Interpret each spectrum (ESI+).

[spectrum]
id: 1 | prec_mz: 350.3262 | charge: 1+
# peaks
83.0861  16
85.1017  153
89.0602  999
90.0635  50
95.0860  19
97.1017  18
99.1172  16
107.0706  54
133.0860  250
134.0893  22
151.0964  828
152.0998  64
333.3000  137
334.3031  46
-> Tentatively 2-[2-(2-tridecoxyethoxy)ethoxy]ethanol, CCCCCCCCCCCCCOCCOCCOCCO or a related isomer (C19H40O4, [M+NH4]+). Class: Organooxygen compounds. (p = 0.56). RT 5.7 min.
Ranked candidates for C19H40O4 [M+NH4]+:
- 2-[2-(2-tridecoxyethoxy)ethoxy]ethanol, CCCCCCCCCCCCCOCCOCCOCCO, p=0.56
- 2-[2-[2-(11-methyldodecoxy)ethoxy]ethoxy]ethanol, CC(C)CCCCCCCCCCOCCOCCOCCO, p=0.07
- none of these, p=0.37
Assigned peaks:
- 85.1017 C6H13+
- 107.0706 C4H11O3+
- 151.0964 C6H15O4+
- 333.3000 C19H41O4+ loss of NH3

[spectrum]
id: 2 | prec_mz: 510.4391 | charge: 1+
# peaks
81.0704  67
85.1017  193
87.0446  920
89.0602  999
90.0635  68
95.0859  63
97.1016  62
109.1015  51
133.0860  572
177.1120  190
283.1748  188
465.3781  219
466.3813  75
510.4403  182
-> Likely formula C27H56O7 ([M+NH4]+, ion C27H60NO7+). A better scan would help confirm this. (p = 0.71). RT 5.7 min.
Ranked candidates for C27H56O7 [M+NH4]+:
- CCCCCCCCCCCCCCCOCCOCCOCCOCCOCCOCCO, p=0.36
- none of these, p=0.64
Assigned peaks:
- 81.0704 C6H9+
- 85.1017 C6H13+
- 87.0446 C4H7O2+
- 95.0859 C7H11+
- 97.1016 C7H13+
- 109.1015 C8H13+
- 283.1748 C12H27O7+
- 465.3781 C25H53O7+ loss of C2H7N
- 510.4403 C27H60NO7+ precursor

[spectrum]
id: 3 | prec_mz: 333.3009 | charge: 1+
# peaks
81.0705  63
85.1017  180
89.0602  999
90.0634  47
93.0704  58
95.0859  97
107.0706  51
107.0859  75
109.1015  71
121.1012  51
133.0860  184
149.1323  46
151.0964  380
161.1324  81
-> Tentatively 2-[2-(2-tridecoxyethoxy)ethoxy]ethanol, CCCCCCCCCCCCCOCCOCCOCCO or a related isomer (C19H40O4, [M+H]+). Class: Organooxygen compounds. (p = 0.51). RT 5.7 min.
Ranked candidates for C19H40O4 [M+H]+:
- 2-[2-(2-tridecoxyethoxy)ethoxy]ethanol, CCCCCCCCCCCCCOCCOCCOCCO, p=0.18
- none of these, p=0.82
Assigned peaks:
- 81.0705 C6H9+
- 85.1017 C6H13+
- 93.0704 C7H9+
- 95.0859 C7H11+
- 107.0706 C4H11O3+
- 107.0859 C8H11+
- 109.1015 C8H13+
- 149.1323 C11H17+
- 151.0964 C6H15O4+
- 161.1324 C12H17+

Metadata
Organism or sample type: Homo sapiens
MS platform: Q Exactive
Preparation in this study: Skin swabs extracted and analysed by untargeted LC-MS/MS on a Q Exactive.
Material: skin swab
Dataset: MS Person Group 2
Accession: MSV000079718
